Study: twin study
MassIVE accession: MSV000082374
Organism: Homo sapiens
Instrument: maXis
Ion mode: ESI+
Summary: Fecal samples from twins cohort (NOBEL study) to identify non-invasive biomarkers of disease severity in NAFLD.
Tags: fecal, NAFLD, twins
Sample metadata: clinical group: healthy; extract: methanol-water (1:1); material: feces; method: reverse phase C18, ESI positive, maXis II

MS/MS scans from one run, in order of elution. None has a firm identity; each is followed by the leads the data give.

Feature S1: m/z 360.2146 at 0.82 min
86.0956:31[C5H12N+] 105.0298:12[C2H5N2O3+] 129.1011:10[C6H13N2O+] 138.0463:12[C11H6+•] 160.0816:10 185.1632:84[C10H21N2O+] 203.1070:11[C13H15O2+] 213.1580:100[C11H21N2O2+] 214.1693:22 215.1702:13 247.1292:13[C10H19N2O5+] 261.1447:31[C11H21N2O5+ loss of C5H9NO] 271.1085:11 293.0582:11 301.2606:13 311.1611:10 312.0995:10 315.1523:10[C14H23N2O6+ loss of C2H7N] 331.0976:11 342.1610:12 358.1704:26 360.2101:31[C16H30N3O6+ precursor]
Likely formula C16H29N3O6 ([M+H]+, ion C16H30N3O6+). A better scan would help confirm this.
Structure candidates for C16H29N3O6 [M+H]+, most likely first: Leu-Val-Glu, CC(C)CC(N)C(=O)NC(C(=O)NC(CCC(=O)O)C(=O)O)C(C)C (0.07) | Ile-Val-Glu, CCC(C)C(N)C(=O)NC(C(=O)NC(CCC(=O)O)C(=O)O)C(C)C (0.06) | something else (0.87)

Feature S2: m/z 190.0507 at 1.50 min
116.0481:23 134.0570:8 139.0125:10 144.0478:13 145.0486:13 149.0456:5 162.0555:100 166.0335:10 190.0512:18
Composition C10H8NO3+; not identified further. A better scan would help confirm this.

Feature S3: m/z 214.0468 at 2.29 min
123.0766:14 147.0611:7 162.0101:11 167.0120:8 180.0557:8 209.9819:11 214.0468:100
Composition C10H9NNaO3+; not identified further. This ion alone may not settle the call.

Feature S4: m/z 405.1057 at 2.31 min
84.0786:6 130.1068:6 136.0811:6 138.0892:7 174.0638:7 181.0858:8[C10H13O3+] 195.1341:7 196.1096:7 197.0311:7[C9H6N2NaO2+] 198.0753:6[C9H12NO4+] 208.1070:7 214.0466:100[C10H9NNaO3+] 215.0466:27[C14H8NaO+] 215.1266:7 256.1738:9 259.0461:7[C14H8N2NaO2+] 333.2159:7 344.1031:11 368.2101:7 373.1827:13 375.1274:10 380.2214:10
[2M+Na]+ of C10H9NO3, probably (2-oxo-2,3-dihydro-1H-indol-3-yl)acetic acid, O=C(O)CC1C(O)=Nc2ccccc21. Likely class: Indoles and derivatives. This ion alone may not settle the call.

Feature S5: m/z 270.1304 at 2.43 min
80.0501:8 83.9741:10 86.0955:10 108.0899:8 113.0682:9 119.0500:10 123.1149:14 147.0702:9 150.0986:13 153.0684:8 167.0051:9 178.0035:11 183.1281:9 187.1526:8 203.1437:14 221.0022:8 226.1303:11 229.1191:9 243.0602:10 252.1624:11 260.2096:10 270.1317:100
Best ion formula, uncertain: C11H21NNaO5+. This ion alone may not settle the call.

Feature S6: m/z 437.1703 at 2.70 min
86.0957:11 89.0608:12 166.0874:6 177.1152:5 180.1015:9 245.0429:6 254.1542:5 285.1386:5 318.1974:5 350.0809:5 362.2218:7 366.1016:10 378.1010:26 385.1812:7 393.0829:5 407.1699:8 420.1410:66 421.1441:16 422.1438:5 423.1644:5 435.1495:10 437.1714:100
Best ion formula, uncertain: C24H25N2O6+.

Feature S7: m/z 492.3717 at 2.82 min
79.0541:6[C6H7+] 86.1028:6 87.0437:5[C4H7O2+] 120.0815:8 128.0699:28[C6H10NO2+] 135.1145:5 147.0365:6 156.0984:6 162.1275:9[C11H16N+] 183.9938:6 245.1166:6 250.1179:6 300.1358:5 317.2449:10 334.1297:5 388.1840:6 455.5005:6 456.3341:9 474.3564:100[C26H52NO4S+ loss of H2O] 475.3199:6 475.3572:25 492.3734:19[C26H54NO5S+ precursor]
Best ion formula, uncertain: C26H54NO5S+.
Structure candidates for C26H53NO5S [M+H]+, most likely first: CCCCCCCCC(C(O)CCCCCCCC(=O)N(CCCC)CCCC)S(=O)(=O)O (0.44) | something else (0.56)

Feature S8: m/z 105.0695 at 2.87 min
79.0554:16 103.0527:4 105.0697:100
Composition C8H9+; not identified further. A better scan would help confirm this.

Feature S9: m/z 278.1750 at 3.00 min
86.0655:2 86.0963:27[C5H12N+] 112.0768:3 117.0695:2[C9H9+] 123.0451:2 131.0464:4 157.1350:2 167.0925:5[C9H13NO2+•] 168.1378:6[C10H18NO+] 177.0040:2 193.0235:2 193.0886:3 193.1077:3 194.9532:3 212.1111:3 223.0731:2 234.1278:3 245.1540:2 247.0478:2 259.0621:2 261.1600:3 278.1734:100[C16H24NO3+ precursor]
Likely formula C16H23NO3 ([M+H]+, ion C16H24NO3+).
Structure candidates for C16H23NO3 [M+H]+, most likely first: O=C(CCCCc1ccc(O)c(O)c1)N1CCCCC1 (0.21) | something else (0.79)

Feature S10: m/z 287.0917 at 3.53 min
85.0279:2[C4H5O2+] 109.0552:3 113.0588:2[C6H9O2+] 118.0408:2 133.0660:3 153.0176:23[C7H5O4+] 153.0674:2 154.0219:4 161.0585:15[C10H9O2+] 162.0654:5 171.0267:2 176.0235:1 187.0253:1 215.0621:2 245.0725:2 246.1493:2 262.1453:5 264.1672:4 264.9790:1 284.0417:2 285.1260:1 287.0908:100[C16H15O5+ precursor]
[M+H]+ of C16H14O5; a weak lead is isosakuranetin, COc1ccc(C2CC(=O)c3c(O)cc(O)cc3O2)cc1 or something close to it. A better scan would help confirm this.
Structure candidates for C16H14O5 [M+H]+, most likely first: isosakuranetin, COc1ccc(C2CC(=O)c3c(O)cc(O)cc3O2)cc1 (0.32) | COc1cccc(C2CC(=O)c3c(O)cc(O)cc3O2)c1 (0.19) | 5,7-dihydroxy-2-(2-methoxyphenyl)-2,3-dihydrochromen-4-one, COc1ccccc1C1CC(=O)c2c(O)cc(O)cc2O1 (0.03) | something else (0.46)

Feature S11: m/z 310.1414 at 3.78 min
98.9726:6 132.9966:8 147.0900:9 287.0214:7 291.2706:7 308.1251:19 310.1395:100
Composition C17H21NNaO3+; not identified further. This ion alone may not settle the call.
